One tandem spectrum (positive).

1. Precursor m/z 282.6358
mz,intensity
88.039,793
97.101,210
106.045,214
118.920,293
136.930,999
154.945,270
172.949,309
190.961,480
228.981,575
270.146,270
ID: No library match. No confident formula. RT 482 s.

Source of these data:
Source: Mus musculus
Acquired on: maXis
Study design: Metabolomics of a mouse model of autism induced by maternal immune stimulation (poly I:C) in pregnant mice, with offspring or dams carrying or not Streptococcus colonization. Many tissues and biofluids (feces, brain, liver, placenta, intestine, serum, urine) were sampled.
Treatment: poly I:C, no Streptococcus
Material: fetal intestine
Title: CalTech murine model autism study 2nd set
